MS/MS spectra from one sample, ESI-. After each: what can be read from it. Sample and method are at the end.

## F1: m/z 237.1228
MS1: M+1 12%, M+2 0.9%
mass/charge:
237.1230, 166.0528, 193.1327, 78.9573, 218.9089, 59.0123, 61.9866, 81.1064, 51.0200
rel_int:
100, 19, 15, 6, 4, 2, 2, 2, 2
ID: Tentative composition C12H17N2O3-. This scan alone may not settle the call. It comes off at 14.3 min. Energy setting: 35.

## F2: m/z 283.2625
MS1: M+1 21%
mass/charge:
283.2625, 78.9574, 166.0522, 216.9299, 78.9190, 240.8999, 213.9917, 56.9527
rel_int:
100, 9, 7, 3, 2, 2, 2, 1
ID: Tentative composition C18H35O2-. It comes off at 14.4 min. Energy setting: 35.

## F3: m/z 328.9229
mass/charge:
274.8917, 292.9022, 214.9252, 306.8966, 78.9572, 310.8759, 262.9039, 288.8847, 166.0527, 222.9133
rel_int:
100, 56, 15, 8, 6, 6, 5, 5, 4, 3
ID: Likely inorganic or metal-containing ion. (p = 0.80). It comes off at 14.4 min. Energy setting: 35.

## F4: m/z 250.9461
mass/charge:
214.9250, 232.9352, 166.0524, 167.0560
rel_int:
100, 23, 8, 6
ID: Likely inorganic or metal-containing ion. (p = 0.80). It comes off at 14.6 min. Energy setting: 35.

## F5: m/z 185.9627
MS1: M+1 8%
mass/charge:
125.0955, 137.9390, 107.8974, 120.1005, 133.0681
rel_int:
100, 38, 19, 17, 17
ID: Likely inorganic or metal-containing ion. This scan alone may not settle the call. (p = 0.78). It comes off at 14.6 min. Energy setting: 35.

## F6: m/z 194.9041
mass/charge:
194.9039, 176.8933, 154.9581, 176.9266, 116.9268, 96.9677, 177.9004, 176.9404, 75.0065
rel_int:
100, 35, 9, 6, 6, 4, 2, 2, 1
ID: Likely inorganic or metal-containing ion. (p = 0.80). It comes off at 14.6 min. Energy setting: 35.

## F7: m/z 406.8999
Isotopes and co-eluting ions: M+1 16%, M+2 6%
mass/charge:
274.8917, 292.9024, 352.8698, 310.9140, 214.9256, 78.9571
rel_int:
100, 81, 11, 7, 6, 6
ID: Likely inorganic or metal-containing ion. (p = 0.80). It comes off at 14.7 min. Energy setting: 35.

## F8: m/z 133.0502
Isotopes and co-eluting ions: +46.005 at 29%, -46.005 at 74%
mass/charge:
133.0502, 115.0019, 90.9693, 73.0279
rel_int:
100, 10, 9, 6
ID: Tentative composition C5H9O4-. This scan alone may not settle the call. It comes off at 14.8 min. Energy setting: 35.

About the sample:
Source: Mus musculus
Instrument: Thermo Q Exactive Orbitrap
Material: fetal brain
Treatment: 13C-glucose infusion of dam for 3 hours
Genotype: Akita diabetic dam
Health: diabetic pregnancy (hyperglycemic)
Time: embryonic day 18
This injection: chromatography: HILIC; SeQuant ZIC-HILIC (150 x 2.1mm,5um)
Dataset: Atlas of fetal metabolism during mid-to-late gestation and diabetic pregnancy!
